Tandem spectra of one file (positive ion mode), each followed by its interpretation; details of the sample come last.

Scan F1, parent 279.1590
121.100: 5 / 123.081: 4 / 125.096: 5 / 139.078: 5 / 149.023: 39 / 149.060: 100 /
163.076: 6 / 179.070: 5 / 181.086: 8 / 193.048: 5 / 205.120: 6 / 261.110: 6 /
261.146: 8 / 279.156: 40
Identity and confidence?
Likely formula C16H22O4 ([M+H]+, ion C16H23O4+). Elutes at 334 s.
Peak formulas, by exact mass: 121.100 = C9H13+ | 123.081 = C8H11O+ | 125.096 = C8H13O+ | 149.023 = C8H5O3+ | 149.060 = C9H9O2+ | 163.076 = C10H11O2+ | 179.070 = C10H11O3+ | 181.086 = C10H13O3+ loss of C6H10O | 279.156 = precursor
Possible structures for C16H22O4 [M+H]+ (probability): Dibutyl phthalate, CCCCOC(=O)c1ccccc1C(=O)OCCCC: 39% | none of these: 61%

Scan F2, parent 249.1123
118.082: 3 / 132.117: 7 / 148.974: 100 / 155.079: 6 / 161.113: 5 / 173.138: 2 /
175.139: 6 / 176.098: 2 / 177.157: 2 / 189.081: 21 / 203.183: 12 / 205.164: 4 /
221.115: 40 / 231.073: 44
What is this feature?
The ion is C14H17O4+. This scan alone may not settle the call. Some main peaks are unassigned, so the spectrum may be mixed. Elutes at 339 s.

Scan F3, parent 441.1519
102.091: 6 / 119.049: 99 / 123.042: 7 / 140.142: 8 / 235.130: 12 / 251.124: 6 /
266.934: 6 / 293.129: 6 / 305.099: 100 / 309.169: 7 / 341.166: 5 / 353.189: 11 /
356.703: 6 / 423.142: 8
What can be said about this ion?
Likely formula C22H26O8 ([M+Na]+, ion C22H26NaO8+). Elutes at 347 s.
Peak formulas, by exact mass: 119.049 = C8H7O+ | 123.042 = C5H8NaO2+ | 235.130 = C12H20NaO3+ | 305.099 = C14H18NaO6+ | 423.142 = C22H24NaO7+ loss of H2O
Possible structures for C22H26O8 [M+Na]+ (probability): Cc1ccc(C(=O)OCC(O)C(O)C(O)C(O)COC(=O)c2ccc(C)cc2)cc1 (in silico): 13% | none of these: 87%

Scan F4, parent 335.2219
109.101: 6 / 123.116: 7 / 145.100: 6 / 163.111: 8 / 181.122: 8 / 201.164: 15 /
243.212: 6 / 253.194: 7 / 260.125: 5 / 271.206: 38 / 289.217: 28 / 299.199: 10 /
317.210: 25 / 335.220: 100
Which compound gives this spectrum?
Likely formula C20H30O4 ([M+H]+, ion C20H31O4+). Elutes at 369 s.
Peak formulas, by exact mass: 109.101 = C8H13+ | 123.116 = C9H15+ | 163.111 = C11H15O+ | 181.122 = C11H17O2+ | 201.164 = C15H21+ | 271.206 = C19H27O+ loss of CH2O2 + H2O | 289.217 = C19H29O2+ loss of CH2O2 | 299.199 = C20H27O2+ loss of 2 H2O | 317.210 = C20H29O3+ loss of H2O | 335.220 = precursor
Possible structures for C20H30O4 [M+H]+ (probability): C=CC1(C)CC(O)C2(CCC3C(C)(C(=O)O)CCCC3(C)C2=O)C1: 19% | CC1(O)C(=O)C23CCC4C(C)(C(=O)O)CCCC4(C)C2CCC1C3: 14% | CC12CCC3C4(C)CCCC(C)(C(=O)O)C4CCC3(C1)C(O)C2=O: 14% | 8alpha-8-Hydroxy-12-oxo-13-abieten-18-oic acid, CC(C)C1=CC2(O)CCC3C(C)(C(=O)O)CCCC3(C)C2CC1=O: 11% | CC1(C(=O)O)CCCC2(C)C3CCC4CC3(CCC12)CC4C(=O)O: 8% | none of these: 34%

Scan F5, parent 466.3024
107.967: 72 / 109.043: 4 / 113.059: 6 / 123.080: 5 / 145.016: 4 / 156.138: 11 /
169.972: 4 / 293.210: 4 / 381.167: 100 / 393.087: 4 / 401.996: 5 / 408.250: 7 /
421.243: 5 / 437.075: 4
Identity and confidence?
Low-mass fragments fit 156.138 C9H18NO+, 123.080 C8H11O+. Formula: undetermined. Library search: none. Elutes at 374 s.

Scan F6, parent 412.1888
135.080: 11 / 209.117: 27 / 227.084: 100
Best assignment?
Likely CC(C)(c1ccc(OCC(O)CO)cc1)c1ccc(OCC(O)CCl)cc1 (C21H27ClO5, [M+NH4]+). Elutes at 389 s.
Peak formulas, by exact mass: 135.080 = C9H11O+ | 209.117 = C12H17O3+ (*C(C)(C)c1ccc(OCC(O)CO)cc1) | 227.084 = C12H16ClO2+ (*C(C)(C)c1ccc(OCC(O)CCl)cc1)
Possible structures for C21H27ClO5 [M+NH4]+ (probability): CC(C)(c1ccc(OCC(O)CO)cc1)c1ccc(OCC(O)CCl)cc1: 80% | none of these: 20%

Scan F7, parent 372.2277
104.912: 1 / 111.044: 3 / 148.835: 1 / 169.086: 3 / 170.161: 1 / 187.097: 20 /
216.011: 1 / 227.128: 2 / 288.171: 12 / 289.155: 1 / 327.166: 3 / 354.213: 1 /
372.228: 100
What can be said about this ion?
Ion formula probably C21H30N3O3+. This scan alone may not settle the call. Elutes at 408 s.

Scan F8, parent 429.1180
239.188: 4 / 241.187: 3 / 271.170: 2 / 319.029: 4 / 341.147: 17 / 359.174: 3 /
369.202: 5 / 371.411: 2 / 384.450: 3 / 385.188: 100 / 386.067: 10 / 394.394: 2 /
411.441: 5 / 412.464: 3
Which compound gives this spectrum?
The ion is C22H21O9+. This scan alone may not settle the call. Some main peaks are unassigned, so the spectrum may be mixed. Elutes at 413 s.

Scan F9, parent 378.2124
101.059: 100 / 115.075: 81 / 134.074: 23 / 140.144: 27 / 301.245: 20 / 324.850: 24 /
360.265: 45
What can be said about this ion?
Low-mass fragments fit 115.075 C6H11O2+, 101.059 C5H9O2+. Formula: undetermined. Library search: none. Elutes at 414 s.

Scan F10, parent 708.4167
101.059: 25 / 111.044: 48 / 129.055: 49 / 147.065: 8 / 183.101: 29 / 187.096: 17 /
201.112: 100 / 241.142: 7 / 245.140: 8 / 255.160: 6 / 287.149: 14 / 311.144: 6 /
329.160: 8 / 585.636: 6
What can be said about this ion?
Likely formula C34H58O14 ([M+NH4]+, ion C34H62NO14+). Elutes at 415 s.
Peak formulas, by exact mass: 101.059 = C5H9O2+ | 111.044 = C6H7O2+ | 129.055 = C6H9O3+ | 147.065 = C6H11O4+ | 183.101 = C10H15O3+ | 187.096 = C9H15O4+ | 201.112 = C10H17O4+ | 255.160 = C14H23O4+ | 287.149 = C14H23O6+ | 311.144 = C23H19O+ | 329.160 = C16H25O7+
Possible structures for C34H58O14 [M+NH4]+ (probability): O=C(CCCCC(=O)OCCCCOC(=O)CCCCC(=O)OCCCCOC(=O)CCCCC(=O)OCCCCO)OCCCCO (in silico): 14% | none of these: 86%

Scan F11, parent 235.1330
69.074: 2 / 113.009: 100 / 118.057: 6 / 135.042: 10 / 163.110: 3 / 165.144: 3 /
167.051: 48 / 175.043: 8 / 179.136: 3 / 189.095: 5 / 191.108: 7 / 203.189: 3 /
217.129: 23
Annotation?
The ion is C14H19O3+. This scan alone may not settle the call. Some main peaks are unassigned, so the spectrum may be mixed. Elutes at 418 s.

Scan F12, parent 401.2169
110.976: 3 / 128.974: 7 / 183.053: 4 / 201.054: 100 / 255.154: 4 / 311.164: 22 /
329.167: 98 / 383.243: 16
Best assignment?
Likely (AA-BD)2 cylic, O=C1CCCCC(=O)OCCCCOC(=O)CCCCC(=O)OCCCCO1 (C20H32O8, [M+H]+). Likely class: Carboxylic acids and derivatives. This scan alone may not settle the call. Elutes at 419 s.
Peak formulas, by exact mass: 201.054 = C12H9O3+ | 311.164 = C20H23O3+ loss of H10O5
Possible structures for C20H32O8 [M+H]+ (probability): (AA-BD)2 cylic, O=C1CCCCC(=O)OCCCCOC(=O)CCCCC(=O)OCCCCO1: 72% | none of these: 28%

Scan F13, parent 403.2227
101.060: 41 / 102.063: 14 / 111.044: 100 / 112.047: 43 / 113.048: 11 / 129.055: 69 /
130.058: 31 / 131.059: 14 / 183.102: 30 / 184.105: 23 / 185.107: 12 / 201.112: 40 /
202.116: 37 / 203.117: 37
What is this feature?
Likely magnesium adduct ion: MgC16H35N4O4S+. Elutes at 420 s.

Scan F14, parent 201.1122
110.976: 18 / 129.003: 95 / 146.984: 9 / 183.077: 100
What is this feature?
The ion is C10H17O4+. This scan alone may not settle the call. Some main peaks are unassigned, so the spectrum may be mixed. Elutes at 422 s.

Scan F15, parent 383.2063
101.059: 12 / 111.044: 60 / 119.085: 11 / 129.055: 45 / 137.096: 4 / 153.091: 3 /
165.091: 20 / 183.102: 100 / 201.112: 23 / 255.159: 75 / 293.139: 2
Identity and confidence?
Ion formula probably C20H31O7+. Elutes at 428 s.
Peak formulas, by exact mass: 101.059 = C5H9O2+ | 111.044 = C6H7O2+ | 119.085 = C9H11+ | 129.055 = C6H9O3+ | 137.096 = C9H13O+ | 165.091 = C10H13O2+ | 183.102 = C10H15O3+ | 201.112 = C10H17O4+ | 255.159 = C14H23O4+

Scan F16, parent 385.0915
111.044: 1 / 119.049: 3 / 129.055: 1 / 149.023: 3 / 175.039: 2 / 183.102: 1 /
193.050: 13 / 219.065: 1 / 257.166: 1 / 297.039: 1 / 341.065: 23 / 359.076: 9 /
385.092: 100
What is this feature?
Ion formula probably C20H17O8+. Elutes at 437 s.
Peak formulas, by exact mass: 119.049 = C8H7O+ | 149.023 = C8H5O3+ | 175.039 = C10H7O3+ | 193.050 = C10H9O4+ | 297.039 = C16H9O6+ loss of C4H8O2 | 341.065 = C18H13O7+ loss of C2H4O | 359.076 = C18H15O8+ loss of C2H2 | 385.092 = precursor

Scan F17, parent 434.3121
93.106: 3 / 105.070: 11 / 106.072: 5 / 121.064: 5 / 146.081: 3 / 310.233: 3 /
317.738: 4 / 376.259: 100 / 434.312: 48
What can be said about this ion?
Low-mass fragments fit 105.070 C8H9+. Formula: undetermined. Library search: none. Elutes at 440 s.

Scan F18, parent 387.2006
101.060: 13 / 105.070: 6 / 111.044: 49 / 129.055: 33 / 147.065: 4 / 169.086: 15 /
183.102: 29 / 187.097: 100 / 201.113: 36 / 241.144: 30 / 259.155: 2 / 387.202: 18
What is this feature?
Likely formula C19H30O8 ([M+H]+, ion C19H31O8+). Elutes at 450 s.
Peak formulas, by exact mass: 101.060 = C5H9O2+ | 105.070 = C8H9+ | 111.044 = C6H7O2+ | 129.055 = C6H9O3+ | 169.086 = C9H13O3+ | 183.102 = C10H15O3+ | 187.097 = C9H15O4+ | 201.113 = C10H17O4+ | 241.144 = C13H21O4+ | 387.202 = precursor

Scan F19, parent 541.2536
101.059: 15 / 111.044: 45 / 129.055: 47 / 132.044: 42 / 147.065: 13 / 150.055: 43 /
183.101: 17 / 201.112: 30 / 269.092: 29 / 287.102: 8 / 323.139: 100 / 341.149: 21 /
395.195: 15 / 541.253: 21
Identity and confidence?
Losses from the precursor: C6H10O4 to 395.195. Low-mass fragments fit 147.065 C6H11O4+, 129.055 C6H9O3+, 111.044 C6H7O2+, 101.059 C5H9O2+. Candidate ion formulas, none certain: C29H37N2O8+ 0.37. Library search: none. Elutes at 478 s.

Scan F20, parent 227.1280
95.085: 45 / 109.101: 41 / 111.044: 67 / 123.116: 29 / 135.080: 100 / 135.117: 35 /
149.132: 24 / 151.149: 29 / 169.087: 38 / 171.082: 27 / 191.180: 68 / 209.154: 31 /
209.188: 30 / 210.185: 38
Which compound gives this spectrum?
Ion formula probably C12H19O4+. Elutes at 503 s.
Peak formulas, by exact mass: 95.085 = C7H11+ | 109.101 = C8H13+ | 111.044 = C6H7O2+ | 123.116 = C9H15+ | 135.080 = C9H11O+ loss of C3H8O3 | 135.117 = C10H15+ loss of C2H4O4 | 149.132 = C11H17+ loss of CH2O4 | 169.087 = C9H13O3+ loss of C3H6O

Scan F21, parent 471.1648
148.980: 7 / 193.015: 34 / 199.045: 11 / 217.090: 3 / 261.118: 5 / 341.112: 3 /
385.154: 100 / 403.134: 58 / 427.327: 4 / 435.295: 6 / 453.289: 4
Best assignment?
The ion is C25H27O9+. Another ion of the same compound would help confirm this. Some main peaks are unassigned, so the spectrum may be mixed. Elutes at 512 s.

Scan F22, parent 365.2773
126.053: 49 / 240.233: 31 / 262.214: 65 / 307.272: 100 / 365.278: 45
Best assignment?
Likely Lauramidopropyl betaine, CCCCCCCCCCCC(=O)NCCC[N+](C)(C)CC(=O)[O-] or a close isomer (C19H38N2O3, [M+Na]+). Elutes at 515 s.
Peak formulas, by exact mass: 126.053 = C4H9NNaO2+ | 240.233 = C15H30NO+ | 262.214 = C15H29NNaO+ | 307.272 = C17H36N2NaO+ loss of C2H2O2 | 365.278 = precursor
Possible structures for C19H38N2O3 [M+Na]+ (probability): Lauramidopropyl betaine, CCCCCCCCCCCC(=O)NCCC[N+](C)(C)CC(=O)[O-]: 75% | none of these: 25%

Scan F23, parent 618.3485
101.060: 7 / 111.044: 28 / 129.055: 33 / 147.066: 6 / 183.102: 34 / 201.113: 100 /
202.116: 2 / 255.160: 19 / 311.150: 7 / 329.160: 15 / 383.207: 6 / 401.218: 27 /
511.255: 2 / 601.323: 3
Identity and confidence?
Likely (AA-BD)3 cyclic, O=C1CCCCC(=O)OCCCCOC(=O)CCCCC(=O)OCCCCOC(=O)CCCCC(=O)OCCCCO1 (C30H48O12, [M+NH4]+). Elutes at 519 s.
Peak formulas, by exact mass: 101.060 = C5H9O2+ | 111.044 = C6H7O2+ | 129.055 = C6H9O3+ | 147.066 = C6H11O4+ | 183.102 = C10H15O3+ | 201.113 = C10H17O4+ | 255.160 = C14H23O4+ | 311.150 = C16H23O6+ | 329.160 = C16H25O7+ | 383.207 = C20H31O7+ | 401.218 = C20H33O8+
Possible structures for C30H48O12 [M+NH4]+ (probability): (AA-BD)3 cyclic, O=C1CCCCC(=O)OCCCCOC(=O)CCCCC(=O)OCCCCOC(=O)CCCCC(=O)OCCCCO1: 82% | none of these: 18%

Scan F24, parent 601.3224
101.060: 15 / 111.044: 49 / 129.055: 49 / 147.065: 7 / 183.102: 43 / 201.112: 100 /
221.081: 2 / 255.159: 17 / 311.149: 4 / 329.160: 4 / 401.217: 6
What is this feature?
Likely (AA-BD)3 cyclic, O=C1CCCCC(=O)OCCCCOC(=O)CCCCC(=O)OCCCCOC(=O)CCCCC(=O)OCCCCO1 (C30H48O12, [M+H]+). Likely class: Carboxylic acids and derivatives. Elutes at 526 s.
Peak formulas, by exact mass: 101.060 = C5H9O2+ | 111.044 = C6H7O2+ | 129.055 = C6H9O3+ | 147.065 = C6H11O4+ | 183.102 = C10H15O3+ | 201.112 = C10H17O4+ | 255.159 = C14H23O4+ | 311.149 = C16H23O6+ | 329.160 = C16H25O7+ | 401.217 = C20H33O8+
Possible structures for C30H48O12 [M+H]+ (probability): (AA-BD)3 cyclic, O=C1CCCCC(=O)OCCCCOC(=O)CCCCC(=O)OCCCCOC(=O)CCCCC(=O)OCCCCO1: 81% | none of these: 19%

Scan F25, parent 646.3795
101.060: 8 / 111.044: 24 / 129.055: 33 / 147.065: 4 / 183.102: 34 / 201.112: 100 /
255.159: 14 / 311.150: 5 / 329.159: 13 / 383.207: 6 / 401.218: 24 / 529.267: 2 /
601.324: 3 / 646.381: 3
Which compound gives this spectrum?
Ion formula probably C32H56NO12+. Elutes at 526 s.
Peak formulas, by exact mass: 101.060 = C5H9O2+ | 111.044 = C6H7O2+ | 129.055 = C6H9O3+ | 183.102 = C10H15O3+ | 201.112 = C10H17O4+ | 255.159 = C14H23O4+ | 311.150 = C16H23O6+ | 329.159 = C16H25O7+ | 383.207 = C20H31O7+ | 401.218 = C20H33O8+ | 646.381 = precursor
Possible structures for C32H52O12 [M+NH4]+ (probability): O=C1CCCCCCC(=O)OCCCCOC(=O)CCCCC(=O)OCCCCOC(=O)CCCCC(=O)OCCCCO1 (in silico): 10% | none of these: 90%

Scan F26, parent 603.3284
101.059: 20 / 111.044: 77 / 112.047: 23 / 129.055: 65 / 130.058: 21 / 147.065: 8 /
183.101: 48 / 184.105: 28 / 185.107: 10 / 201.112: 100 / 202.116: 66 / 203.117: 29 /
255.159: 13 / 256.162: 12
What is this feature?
[M+H]+ of C30H48O12; best candidate, uncertain: (AA-BD)3 cyclic, O=C1CCCCC(=O)OCCCCOC(=O)CCCCC(=O)OCCCCOC(=O)CCCCC(=O)OCCCCO1. What was isolated is the M+2 isotope of that ion. Elutes at 531 s.

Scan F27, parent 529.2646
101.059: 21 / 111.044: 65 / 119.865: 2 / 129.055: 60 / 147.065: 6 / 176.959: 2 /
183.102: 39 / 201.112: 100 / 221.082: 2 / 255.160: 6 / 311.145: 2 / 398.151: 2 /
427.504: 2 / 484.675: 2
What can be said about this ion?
Candidate ion formulas, none certain: C26H41O11+ 0.88. If right, neutral C26H40O11, [M+H]+. Under C26H41O11+: peaks explained: 255.160 C14H23O4+, 201.112 C10H17O4+, 183.102 C10H15O3+, 147.065 C6H11O4+, 129.055 C6H9O3+, 111.044 C6H7O2+, 101.059 C5H9O2+. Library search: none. Elutes at 533 s.

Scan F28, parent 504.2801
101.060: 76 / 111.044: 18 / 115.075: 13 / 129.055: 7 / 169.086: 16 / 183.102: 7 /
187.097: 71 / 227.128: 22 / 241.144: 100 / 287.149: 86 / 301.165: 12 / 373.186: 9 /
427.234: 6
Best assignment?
Likely formula C24H38O10 ([M+NH4]+, ion C24H42NO10+). Elutes at 540 s.
Peak formulas, by exact mass: 101.060 = C5H9O2+ | 111.044 = C6H7O2+ | 115.075 = C6H11O2+ | 129.055 = C6H9O3+ | 169.086 = C9H13O3+ | 183.102 = C10H15O3+ | 187.097 = C9H15O4+ | 227.128 = C12H19O4+ | 241.144 = C13H21O4+ | 287.149 = C14H23O6+ | 301.165 = C15H25O6+ | 373.186 = C18H29O8+ | 427.234 = C22H35O8+ loss of C2H7NO2

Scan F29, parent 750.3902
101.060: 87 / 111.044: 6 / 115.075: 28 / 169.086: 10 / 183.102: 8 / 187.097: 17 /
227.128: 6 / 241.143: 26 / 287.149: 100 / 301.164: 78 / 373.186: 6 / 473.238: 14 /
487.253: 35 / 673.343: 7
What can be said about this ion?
Likely formula C35H56O16 ([M+NH4]+, ion C35H60NO16+). Elutes at 542 s.
Peak formulas, by exact mass: 101.060 = C5H9O2+ | 111.044 = C6H7O2+ | 115.075 = C6H11O2+ | 169.086 = C9H13O3+ | 183.102 = C10H15O3+ | 187.097 = C9H15O4+ | 227.128 = C12H19O4+ | 241.143 = C13H21O4+ | 287.149 = C14H23O6+ | 301.164 = C15H25O6+ | 373.186 = C18H29O8+ | 473.238 = C23H37O10+ | 487.253 = C24H39O10+ | 673.343 = C33H53O14+ loss of C2H7NO2

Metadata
Organism: Homo sapiens
Acquired on: LTQ Orbitrap Velos
Sample: material: primary lung fibroblasts; method: lipidomics LC-MS/MS, positive mode, HSS T3, LTQ Orbitrap Velos; treatment: icMERS-CoV infection; time: 12 h
Project: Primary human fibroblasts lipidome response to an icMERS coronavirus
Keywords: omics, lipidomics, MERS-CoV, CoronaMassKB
